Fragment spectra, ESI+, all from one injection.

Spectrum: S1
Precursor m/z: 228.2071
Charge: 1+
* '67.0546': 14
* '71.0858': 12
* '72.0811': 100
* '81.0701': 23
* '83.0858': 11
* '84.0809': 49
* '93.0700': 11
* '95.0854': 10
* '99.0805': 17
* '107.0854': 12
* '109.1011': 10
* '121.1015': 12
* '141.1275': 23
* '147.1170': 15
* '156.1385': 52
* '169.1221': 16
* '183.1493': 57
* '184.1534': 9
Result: Ion formula C12H26N3O+; adduct and structure open. A better scan would help confirm this. Retention time: 2.9 min.
Assigned peaks: 67.0546: C5H7+ | 71.0858: C5H11+ | 72.0811: C4H10N+ | 81.0701: C6H9+ | 83.0858: C6H11+ | 84.0809: C5H10N+ | 93.0700: C7H9+ | 95.0854: C7H11+ | 99.0805: C6H11O+ | 107.0854: C8H11+ | 109.1011: C8H13+ | 141.1275: C9H17O+ (loss of C3H9N3) | 156.1385: C9H18NO+ (loss of C3H8N2) | 183.1493: C10H19N2O+ (loss of C2H7N)

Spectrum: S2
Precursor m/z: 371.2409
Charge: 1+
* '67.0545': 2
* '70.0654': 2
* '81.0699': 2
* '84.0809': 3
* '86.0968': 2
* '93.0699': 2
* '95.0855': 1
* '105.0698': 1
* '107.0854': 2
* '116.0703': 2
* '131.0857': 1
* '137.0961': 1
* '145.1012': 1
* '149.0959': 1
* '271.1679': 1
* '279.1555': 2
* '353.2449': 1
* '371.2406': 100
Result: Low-mass fragments fit 145.1012 C11H13+, 131.0857 C10H11+, 116.0703 C5H10NO2+, 107.0854 C8H11+, 105.0698 C8H9+, 95.0855 C7H11+, 93.0699 C7H9+, 86.0968 C5H12N+, 84.0809 C5H10N+, 81.0699 C6H9+, 70.0654 C4H8N+, 67.0545 C5H7+. Possible markers: 86.0968 (leucine or isoleucine immonium), 84.0809 (lysine or pipecolate immonium), 70.0654 (proline immonium). Retention time: 2.9 min.

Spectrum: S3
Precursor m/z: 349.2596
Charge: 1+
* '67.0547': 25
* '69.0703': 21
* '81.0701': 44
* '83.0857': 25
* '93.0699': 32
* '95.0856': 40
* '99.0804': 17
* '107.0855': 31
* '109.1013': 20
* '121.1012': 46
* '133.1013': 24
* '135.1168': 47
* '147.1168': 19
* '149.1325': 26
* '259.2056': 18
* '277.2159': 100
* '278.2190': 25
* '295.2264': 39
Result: Low-mass fragments fit 149.1325 C11H17+, 147.1168 C11H15+, 135.1168 C10H15+, 109.1013 C8H13+, 107.0855 C8H11+, 95.0856 C7H11+, 93.0699 C7H9+, 83.0857 C6H11+, 81.0701 C6H9+, 69.0703 C5H9+, 67.0547 C5H7+. Retention time: 2.9 min.

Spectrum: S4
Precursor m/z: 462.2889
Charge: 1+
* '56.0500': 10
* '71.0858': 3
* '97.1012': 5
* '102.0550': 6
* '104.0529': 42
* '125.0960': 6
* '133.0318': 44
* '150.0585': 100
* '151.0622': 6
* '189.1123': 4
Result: Best ion formula, uncertain: C23H44NO6S+. Retention time: 2.9 min.
Assigned peaks: 56.0500: C3H6N+ | 97.1012: C7H13+ | 102.0550: C4H8NO2+ | 104.0529: C4H10NS+ | 125.0960: C8H13O+ | 133.0318: C5H9O2S+ | 150.0585: C5H12NO2S+ | 189.1123: C9H17O4+

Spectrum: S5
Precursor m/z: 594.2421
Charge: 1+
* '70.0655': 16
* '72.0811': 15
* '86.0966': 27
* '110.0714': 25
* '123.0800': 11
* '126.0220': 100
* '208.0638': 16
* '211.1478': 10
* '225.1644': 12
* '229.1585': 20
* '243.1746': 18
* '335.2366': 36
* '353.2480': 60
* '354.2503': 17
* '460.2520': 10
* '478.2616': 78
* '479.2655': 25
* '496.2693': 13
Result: Ion C26H44NO10S2+, likely [M+H]+ of C26H43NO10S2; structure open. Class: Steroids and steroid derivatives. Retention time: 2.9 min.
Assigned peaks: 70.0655: C4H8N+ | 72.0811: C4H10N+ | 86.0966: C5H12N+ | 123.0800: C8H11O+ | 126.0220: C2H8NO3S+ | 208.0638: C7H14NO4S+ | 211.1478: C16H19+ | 225.1644: C17H21+ | 229.1585: C16H21O+ | 243.1746: C17H23O+ | 335.2366: C24H31O+ | 353.2480: C24H33O2+ | 460.2520: C22H38NO9+
Ranked candidates for C26H43NO10S2 [M+H]+: CC(CCC(=O)NCCS(=O)(=O)O)C1CCC2C3C(OS(=O)(=O)O)CC4CC(=O)CCC4(C)C3CC(O)C12C (in silico) 0.08 | CC(CCC(=O)NCCS(=O)(=O)O)C1CCC2C3C(O)C=C4CC(OS(=O)(=O)O)CCC4(C)C3CC(O)C12C 0.07 | CC(CCC(=O)NCCS(=O)(=O)O)C1CCC2C3C(O)CC4CC(=O)CCC4(C)C3CC(OS(=O)(=O)O)C12C (in silico) 0.06 | not listed 0.79

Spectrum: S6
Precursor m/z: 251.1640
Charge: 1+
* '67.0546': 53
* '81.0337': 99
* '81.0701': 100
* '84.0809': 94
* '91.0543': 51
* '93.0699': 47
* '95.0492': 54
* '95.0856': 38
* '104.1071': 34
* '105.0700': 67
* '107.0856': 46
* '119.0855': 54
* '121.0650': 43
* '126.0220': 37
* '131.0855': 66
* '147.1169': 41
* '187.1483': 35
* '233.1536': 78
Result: Precursor loses H2O to 233.1536, CH2O2 + H2O to 187.1483. Low-mass fragments fit 147.1169 C11H15+, 131.0855 C10H11+, 119.0855 C9H11+, 107.0856 C8H11+, 105.0700 C8H9+, 104.1071 C5H14NO+, 95.0856 C7H11+, 93.0699 C7H9+, 91.0543 C7H7+, 84.0809 C5H10N+, 81.0701 C6H9+, 67.0546 C5H7+. Possible markers: 104.1071 (choline), 91.0543 (benzyl or tropylium), 84.0809 (lysine or pipecolate immonium). Retention time: 2.9 min.

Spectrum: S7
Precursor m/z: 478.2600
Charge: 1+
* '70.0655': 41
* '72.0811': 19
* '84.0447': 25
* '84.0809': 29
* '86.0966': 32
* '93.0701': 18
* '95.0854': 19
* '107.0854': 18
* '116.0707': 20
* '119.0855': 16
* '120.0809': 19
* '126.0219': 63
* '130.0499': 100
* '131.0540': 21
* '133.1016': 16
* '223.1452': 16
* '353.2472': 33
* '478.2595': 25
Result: Best ion formula, uncertain: C26H40NO5S+. Possibly formed in the source. Retention time: 2.9 min.
Assigned peaks: 70.0655: C4H8N+ | 72.0811: C4H10N+ | 84.0447: C4H6NO+ | 84.0809: C5H10N+ | 86.0966: C5H12N+ | 93.0701: C7H9+ | 95.0854: C7H11+ | 107.0854: C8H11+ | 116.0707: C5H10NO2+ | 119.0855: C9H11+ | 120.0809: C8H10N+ | 126.0219: C2H8NO3S+ | 130.0499: C5H8NO3+ | 353.2472: C24H33O2+ | 478.2595: precursor

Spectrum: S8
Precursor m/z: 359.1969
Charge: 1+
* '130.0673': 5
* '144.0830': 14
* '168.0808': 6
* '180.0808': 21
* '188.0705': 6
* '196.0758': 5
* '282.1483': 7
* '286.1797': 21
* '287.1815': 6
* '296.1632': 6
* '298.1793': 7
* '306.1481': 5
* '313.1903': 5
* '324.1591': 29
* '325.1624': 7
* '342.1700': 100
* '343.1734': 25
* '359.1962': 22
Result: Ion C20H27N2O4+, likely [M+H]+ of C20H26N2O4; structure open. Retention time: 2.9 min.
Assigned peaks: 168.0808: C12H10N+ | 180.0808: C13H10N+ | 188.0705: C11H10NO2+ | 196.0758: C13H10NO+ | 282.1483: C18H20NO2+ (loss of C2H7NO2) | 286.1797: C18H24NO2+ (loss of C2H3NO2) | 296.1632: C19H22NO2+ (loss of CH5NO2) | 298.1793: C19H24NO2+ (loss of CH3NO2) | 306.1481: C20H20NO2+ (loss of 2 H2O + NH3) | 313.1903: C19H25N2O2+ (loss of CH2O2) | 324.1591: C20H22NO3+ (loss of H2O + NH3) | 342.1700: C20H24NO4+ (loss of NH3) | 359.1962: precursor
Ranked candidates for C20H26N2O4 [M+H]+: O=C(O)CCCCCCCC1NC(C(=O)O)Cc2c1[nH]c1ccccc21 (in silico) 0.17 | not listed 0.83

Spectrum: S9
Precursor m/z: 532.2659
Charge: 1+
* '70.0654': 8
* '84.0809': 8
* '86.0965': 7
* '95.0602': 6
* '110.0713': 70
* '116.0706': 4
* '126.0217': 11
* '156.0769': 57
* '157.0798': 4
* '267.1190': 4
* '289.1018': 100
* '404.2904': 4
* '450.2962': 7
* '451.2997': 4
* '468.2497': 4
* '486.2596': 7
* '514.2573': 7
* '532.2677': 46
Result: Low-mass fragments fit 95.0602 C5H7N2+, 86.0965 C5H12N+, 84.0809 C5H10N+, 70.0654 C4H8N+. Ranked ion formulas (unconfirmed): C27H38N3O8+, score 0.44; C28H42N3O3S2+, score 0.21. Retention time: 3.0 min.

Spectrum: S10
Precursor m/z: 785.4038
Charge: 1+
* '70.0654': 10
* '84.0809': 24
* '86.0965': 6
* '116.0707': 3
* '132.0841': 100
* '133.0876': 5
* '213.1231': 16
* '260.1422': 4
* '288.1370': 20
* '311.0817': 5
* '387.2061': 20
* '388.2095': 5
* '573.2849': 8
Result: Ion C38H57N8O8S+, likely [M+H]+ of C38H56N8O8S; structure open. Retention time: 3.0 min.
Assigned peaks: 70.0654: C4H8N+ | 84.0809: C5H10N+ | 86.0965: C5H12N+ | 132.0841: C6H14NS+
Ranked candidates for C38H56N8O8S [M+H]+: CSCCC(C(=O)NC(CCC(N)=O)C(=O)NC(C(=O)NC(Cc1c[nH]c2ccccc12)C(=O)N1CCCC1C(=O)N1CCCC1C(=O)O)C(C)C)N(C)C (in silico) 0.10 | not listed 0.90

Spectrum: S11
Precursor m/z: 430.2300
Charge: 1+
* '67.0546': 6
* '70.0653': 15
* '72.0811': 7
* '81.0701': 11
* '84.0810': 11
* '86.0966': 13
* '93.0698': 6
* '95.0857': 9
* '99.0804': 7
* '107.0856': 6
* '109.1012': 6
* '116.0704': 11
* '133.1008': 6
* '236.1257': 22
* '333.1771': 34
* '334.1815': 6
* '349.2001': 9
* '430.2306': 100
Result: Low-mass fragments fit 116.0704 C5H10NO2+, 109.1012 C8H13+, 107.0856 C8H11+, 95.0857 C7H11+, 93.0698 C7H9+, 86.0966 C5H12N+, 84.0810 C5H10N+, 81.0701 C6H9+, 72.0811 C4H10N+, 70.0653 C4H8N+, 67.0546 C5H7+. Possible markers: 86.0966 (leucine or isoleucine immonium), 84.0810 (lysine or pipecolate immonium), 70.0653 (proline immonium). Ranked ion formulas (unconfirmed): C17H36NO11+, score 0.42. Retention time: 3.0 min.

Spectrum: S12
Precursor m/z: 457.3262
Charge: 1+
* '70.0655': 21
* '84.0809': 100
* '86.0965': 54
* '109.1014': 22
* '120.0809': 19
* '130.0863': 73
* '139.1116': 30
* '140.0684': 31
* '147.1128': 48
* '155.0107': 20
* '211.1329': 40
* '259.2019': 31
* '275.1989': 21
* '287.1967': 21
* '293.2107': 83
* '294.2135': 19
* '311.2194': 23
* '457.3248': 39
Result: Best ion formula, uncertain: C24H45N2O6+. Retention time: 3.0 min.
Assigned peaks: 70.0655: C4H8N+ | 84.0809: C5H10N+ | 86.0965: C5H12N+ | 109.1014: C8H13+ | 120.0809: C8H10N+ | 130.0863: C6H12NO2+ | 139.1116: C9H15O+ | 147.1128: C6H15N2O2+ | 211.1329: C12H19O3+ | 259.2019: C13H27N2O3+ | 287.1967: C14H27N2O4+ | 293.2107: C18H29O3+ | 311.2194: C13H31N2O6+ | 457.3248: precursor

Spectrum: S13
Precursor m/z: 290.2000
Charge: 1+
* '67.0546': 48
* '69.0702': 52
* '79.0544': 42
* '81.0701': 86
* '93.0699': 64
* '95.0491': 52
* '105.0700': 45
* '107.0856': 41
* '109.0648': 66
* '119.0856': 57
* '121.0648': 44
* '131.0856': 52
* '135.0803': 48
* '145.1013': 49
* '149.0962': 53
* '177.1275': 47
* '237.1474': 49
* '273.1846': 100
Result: Low-mass fragments fit 81.0701 C6H9+, 79.0544 C6H7+, 69.0702 C5H9+, 67.0546 C5H7+. Retention time: 3.0 min.

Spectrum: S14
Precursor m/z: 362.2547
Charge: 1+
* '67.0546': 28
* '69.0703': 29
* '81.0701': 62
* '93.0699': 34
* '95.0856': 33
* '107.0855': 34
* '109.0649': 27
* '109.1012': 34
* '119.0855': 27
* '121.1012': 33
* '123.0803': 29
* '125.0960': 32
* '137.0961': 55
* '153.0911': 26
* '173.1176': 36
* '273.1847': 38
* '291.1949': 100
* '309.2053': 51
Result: Tentatively delta14-9-PhytoF, CCC(O)C=CC(O)C1CC(O)C(CCCCCCCC(=O)O)O1 or a related isomer (C18H32O6, [M+NH4]+). Retention time: 3.0 min.
Assigned peaks: 67.0546: C5H7+ | 69.0703: C5H9+ | 81.0701: C6H9+ | 93.0699: C7H9+ | 95.0856: C7H11+ | 107.0855: C8H11+ | 109.0649: C7H9O+ | 109.1012: C8H13+ | 119.0855: C9H11+ | 123.0803: C8H11O+ | 125.0960: C8H13O+ | 137.0961: C9H13O+ | 153.0911: C9H13O2+ | 173.1176: C9H17O3+ | 273.1847: C18H25O2+ (loss of H11NO4) | 291.1949: C18H27O3+ (loss of H9NO3) | 309.2053: C18H29O4+ (loss of 2 H2O + NH3)
Ranked candidates for C18H32O6 [M+NH4]+: delta14-10-PhytoF, CCC(O)C=CC1OC(C(O)CCCCCCCC(=O)O)CC1O 0.13 | delta14-9-PhytoF, CCC(O)C=CC(O)C1CC(O)C(CCCCCCCC(=O)O)O1 0.09 | delta10-13-PhytoF, CCC1OC(C(O)C=CC(O)CCCCCCCC(=O)O)CC1O 0.04 | FA 18:2+4O, CCC(O)C1CC(O)C(C=CC(O)CCCCCCCC(=O)O)O1 0.04 | not listed 0.70

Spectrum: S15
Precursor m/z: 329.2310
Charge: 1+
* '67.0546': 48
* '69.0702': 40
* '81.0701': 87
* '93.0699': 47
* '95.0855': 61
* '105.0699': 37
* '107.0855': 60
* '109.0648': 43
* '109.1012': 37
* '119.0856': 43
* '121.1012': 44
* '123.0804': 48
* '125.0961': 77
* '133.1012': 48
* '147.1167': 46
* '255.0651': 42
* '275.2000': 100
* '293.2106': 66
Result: Precursor loses 2 H2O to 293.2106, 3 H2O to 275.2000. Low-mass fragments fit 147.1167 C11H15+, 119.0856 C9H11+, 109.1012 C8H13+, 107.0855 C8H11+, 105.0699 C8H9+, 95.0855 C7H11+, 93.0699 C7H9+, 81.0701 C6H9+, 69.0702 C5H9+, 67.0546 C5H7+. Retention time: 3.0 min.

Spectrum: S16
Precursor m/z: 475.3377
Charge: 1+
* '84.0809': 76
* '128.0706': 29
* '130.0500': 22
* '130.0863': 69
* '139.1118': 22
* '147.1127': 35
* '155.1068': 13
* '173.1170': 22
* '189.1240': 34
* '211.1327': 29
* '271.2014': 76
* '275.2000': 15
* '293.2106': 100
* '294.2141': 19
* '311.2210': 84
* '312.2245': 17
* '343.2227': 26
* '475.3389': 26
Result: Best ion formula, uncertain: C24H47N2O7+. Retention time: 3.0 min.
Assigned peaks: 84.0809: C5H10N+ | 128.0706: C6H10NO2+ | 130.0500: C5H8NO3+ | 130.0863: C6H12NO2+ | 139.1118: C9H15O+ | 147.1127: C6H15N2O2+ | 155.1068: C9H15O2+ | 173.1170: C9H17O3+ | 189.1240: C8H17N2O3+ | 211.1327: C12H19O3+ | 271.2014: C14H27N2O3+ | 311.2210: C18H31O4+ | 343.2227: C17H31N2O5+ | 475.3389: precursor

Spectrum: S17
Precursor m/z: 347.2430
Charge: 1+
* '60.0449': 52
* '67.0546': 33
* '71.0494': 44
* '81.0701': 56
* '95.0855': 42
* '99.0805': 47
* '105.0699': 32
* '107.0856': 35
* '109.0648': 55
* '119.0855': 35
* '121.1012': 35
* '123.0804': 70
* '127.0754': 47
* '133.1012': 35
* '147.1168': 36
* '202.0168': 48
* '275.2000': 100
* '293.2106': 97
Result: Tentatively the lipid FA 18:1;O4 (C18H34O6, [M+H]+). Retention time: 3.0 min.
Assigned peaks: 67.0546: C5H7+ | 71.0494: C4H7O+ | 81.0701: C6H9+ | 95.0855: C7H11+ | 99.0805: C6H11O+ | 105.0699: C8H9+ | 107.0856: C8H11+ | 109.0648: C7H9O+ | 119.0855: C9H11+ | 123.0804: C8H11O+ | 127.0754: C7H11O2+ | 147.1168: C11H15+ | 275.2000: C18H27O2+ (loss of H8O4) | 293.2106: C18H29O3+ (loss of 3 H2O)

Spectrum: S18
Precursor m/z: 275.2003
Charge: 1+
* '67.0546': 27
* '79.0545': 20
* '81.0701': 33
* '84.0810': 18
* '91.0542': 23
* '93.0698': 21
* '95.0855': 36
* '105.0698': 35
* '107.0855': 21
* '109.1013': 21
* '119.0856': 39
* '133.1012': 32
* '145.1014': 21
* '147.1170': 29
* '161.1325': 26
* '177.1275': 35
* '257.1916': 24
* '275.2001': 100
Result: Low-mass fragments fit 161.1325 C12H17+, 147.1170 C11H15+, 145.1014 C11H13+, 119.0856 C9H11+, 109.1013 C8H13+, 107.0855 C8H11+, 105.0698 C8H9+, 95.0855 C7H11+, 93.0698 C7H9+, 91.0542 C7H7+, 84.0810 C5H10N+, 81.0701 C6H9+, 79.0545 C6H7+, 67.0546 C5H7+. Possible markers: 91.0542 (benzyl or tropylium), 84.0810 (lysine or pipecolate immonium). Retention time: 3.0 min.

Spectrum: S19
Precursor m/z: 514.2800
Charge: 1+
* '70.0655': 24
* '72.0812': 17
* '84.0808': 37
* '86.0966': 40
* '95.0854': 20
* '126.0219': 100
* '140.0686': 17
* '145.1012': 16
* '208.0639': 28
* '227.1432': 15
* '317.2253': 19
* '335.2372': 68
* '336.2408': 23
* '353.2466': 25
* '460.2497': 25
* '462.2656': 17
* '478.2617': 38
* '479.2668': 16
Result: Ion C26H44NO7S+, likely [M+H]+ of C26H43NO7S; structure open. Class: Steroids and steroid derivatives. Retention time: 3.0 min.
Assigned peaks: 70.0655: C4H8N+ | 72.0812: C4H10N+ | 84.0808: C5H10N+ | 86.0966: C5H12N+ | 95.0854: C7H11+ | 126.0219: C2H8NO3S+ | 145.1012: C11H13+ | 208.0639: C7H14NO4S+ | 227.1432: C16H19O+ | 317.2253: C24H29+ | 335.2372: C24H31O+ | 353.2466: C24H33O2+ | 460.2497: C26H38NO4S+ (loss of 3 H2O) | 478.2617: C26H40NO5S+ (loss of 2 H2O)
Ranked candidates for C26H43NO7S [M+H]+: CC(CCC(=O)NCCS(=O)(=O)O)C1CCC2C3C(=O)C(O)C4CC(O)CCC4(C)C3CCC12C (in silico) 0.06 | 7-oxo-taurodeoxycholate, CC(CCC(=O)NCCS(=O)(=O)O)C1CCC2C3C(=O)CC4CC(O)CCC4(C)C3CC(O)C12C 0.06 | not listed 0.88

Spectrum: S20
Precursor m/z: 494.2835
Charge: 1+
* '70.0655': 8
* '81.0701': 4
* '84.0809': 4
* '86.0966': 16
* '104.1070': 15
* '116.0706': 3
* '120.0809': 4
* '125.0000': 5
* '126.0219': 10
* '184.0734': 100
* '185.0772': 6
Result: Best ion formula, uncertain: C23H45NO8P+. A better scan would help confirm this. Retention time: 3.1 min.
Assigned peaks: 70.0655: C4H8N+ | 86.0966: C5H12N+ | 104.1070: C5H14NO+ | 125.0000: C2H6O4P+ | 184.0734: C5H15NO4P+

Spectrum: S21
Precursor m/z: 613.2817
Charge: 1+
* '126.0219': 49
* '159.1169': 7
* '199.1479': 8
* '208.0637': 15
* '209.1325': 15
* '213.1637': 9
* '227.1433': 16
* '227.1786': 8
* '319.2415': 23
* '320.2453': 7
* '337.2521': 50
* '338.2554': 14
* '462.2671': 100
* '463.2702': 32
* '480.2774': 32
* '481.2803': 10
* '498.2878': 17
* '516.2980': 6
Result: Tentatively 3-Sulfocholyltaurine, CC(CCC(=O)NCCS(=O)(=O)O)C1CCC2C3C(O)CC4CC(OS(=O)(=O)O)CCC4(C)C3CC(O)C12C or a related isomer (C26H45NO10S2, [M+NH4]+). Class: Steroids and steroid derivatives. Retention time: 3.1 min.
Assigned peaks: 126.0219: C2H8NO3S+ | 159.1169: C12H15+ | 199.1479: C15H19+ | 208.0637: C7H14NO4S+ | 213.1637: C16H21+ | 227.1433: C16H19O+ | 227.1786: C17H23+ | 462.2671: C22H40NO9+ | 480.2774: C22H42NO10+ | 516.2980: C26H46NO7S+ (loss of H3NO3S)
Ranked candidates for C26H45NO10S2 [M+NH4]+: 3-Sulfocholyltaurine, CC(CCC(=O)NCCS(=O)(=O)O)C1CCC2C3C(O)CC4CC(OS(=O)(=O)O)CCC4(C)C3CC(O)C12C 0.28 | CC(CCC(=O)NCCS(=O)(=O)O)C1CCC2C3C(OS(=O)(=O)O)CC4CC(O)CCC4(C)C3CC(O)C12C 0.14 | CC(CCC(=O)NCCS(=O)(=O)O)C1CCC2C3C(O)CC4CC(O)CCC4(C)C3CC(OS(=O)(=O)O)C12C (in silico) 0.03 | not listed 0.55

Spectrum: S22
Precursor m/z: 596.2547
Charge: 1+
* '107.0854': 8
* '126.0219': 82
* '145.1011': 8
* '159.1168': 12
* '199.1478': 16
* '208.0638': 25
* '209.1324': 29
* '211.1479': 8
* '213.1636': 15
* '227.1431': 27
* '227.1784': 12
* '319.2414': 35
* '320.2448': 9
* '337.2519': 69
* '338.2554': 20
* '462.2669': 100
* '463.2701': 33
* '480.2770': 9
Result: Tentatively 3-Sulfocholyltaurine, CC(CCC(=O)NCCS(=O)(=O)O)C1CCC2C3C(O)CC4CC(OS(=O)(=O)O)CCC4(C)C3CC(O)C12C or a related isomer (C26H45NO10S2, [M+H]+). Class: Steroids and steroid derivatives. Retention time: 3.1 min.
Assigned peaks: 107.0854: C8H11+ | 126.0219: C2H8NO3S+ | 145.1011: C11H13+ | 159.1168: C12H15+ | 199.1478: C15H19+ | 208.0638: C7H14NO4S+ | 209.1324: C16H17+ | 211.1479: C16H19+ | 213.1636: C16H21+ | 227.1431: C16H19O+ | 227.1784: C17H23+ | 319.2414: C24H31+ | 337.2519: C24H33O+ | 462.2669: C22H40NO9+
Ranked candidates for C26H45NO10S2 [M+H]+: 3-Sulfocholyltaurine, CC(CCC(=O)NCCS(=O)(=O)O)C1CCC2C3C(O)CC4CC(OS(=O)(=O)O)CCC4(C)C3CC(O)C12C 0.40 | CC(CCC(=O)NCCS(=O)(=O)O)C1CCC2C3C(OS(=O)(=O)O)CC4CC(O)CCC4(C)C3CC(O)C12C 0.13 | CC(CCC(=O)NCCS(=O)(=O)O)C1CCC2C3C(OS(=O)(=O)O)C(O)C4CC(O)CCC4(C)C3CCC12C 0.06 | not listed 0.41

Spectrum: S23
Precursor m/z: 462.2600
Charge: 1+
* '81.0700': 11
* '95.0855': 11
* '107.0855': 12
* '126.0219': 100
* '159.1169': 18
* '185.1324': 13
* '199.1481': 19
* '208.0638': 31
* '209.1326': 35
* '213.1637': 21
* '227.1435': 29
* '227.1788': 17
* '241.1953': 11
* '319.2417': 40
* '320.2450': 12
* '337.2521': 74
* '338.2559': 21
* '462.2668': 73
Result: Low-mass fragments fit 159.1169 C12H15+, 107.0855 C8H11+, 95.0855 C7H11+, 81.0700 C6H9+. Ranked ion formulas (unconfirmed): C22H41NO7P+, score 0.18. Retention time: 3.1 min.

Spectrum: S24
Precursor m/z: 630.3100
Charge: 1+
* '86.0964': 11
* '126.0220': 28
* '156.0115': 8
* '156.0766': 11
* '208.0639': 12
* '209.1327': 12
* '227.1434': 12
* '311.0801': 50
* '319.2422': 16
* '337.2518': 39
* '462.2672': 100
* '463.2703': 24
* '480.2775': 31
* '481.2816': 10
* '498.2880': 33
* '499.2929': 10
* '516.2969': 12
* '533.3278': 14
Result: Best ion formula, uncertain: C26H52N3O10S2+. This ion alone may not settle the call. Retention time: 3.1 min.
Assigned peaks: 86.0964: C5H12N+ | 126.0220: C2H8NO3S+ | 156.0115: C6H6NO2S+ | 156.0766: C6H10N3O2+ | 208.0639: C7H14NO4S+ | 227.1434: C16H19O+ | 462.2672: C22H40NO9+ | 480.2775: C22H42NO10+ | 516.2969: C21H46N3O9S+ | 533.3278: C26H49N2O7S+ (loss of H3NO3S)

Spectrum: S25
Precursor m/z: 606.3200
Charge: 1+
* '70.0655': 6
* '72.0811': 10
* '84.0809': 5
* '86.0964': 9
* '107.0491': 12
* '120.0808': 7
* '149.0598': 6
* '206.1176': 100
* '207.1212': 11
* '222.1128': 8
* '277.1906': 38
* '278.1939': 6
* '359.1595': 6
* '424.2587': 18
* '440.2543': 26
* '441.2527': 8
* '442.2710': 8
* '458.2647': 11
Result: Low-mass fragments fit 120.0808 C8H10N+, 86.0964 C5H12N+, 84.0809 C5H10N+, 72.0811 C4H10N+, 70.0655 C4H8N+. Retention time: 3.1 min.

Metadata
Sample origin: Mus musculus
Instrument: Q Exactive
Preparation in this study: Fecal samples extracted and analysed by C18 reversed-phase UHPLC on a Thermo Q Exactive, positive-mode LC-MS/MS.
Method: C18 RP UHPLC, Q Exactive, positive mode
Treatment: sleep disruption
Time: before sleep disruption
Strain: C57BL/6N
Material: feces
Medium: regular chow diet
Latitude and longitude as deposited: 42.06 N, 87.67 W
Dataset: ONR MouseStudy
Repository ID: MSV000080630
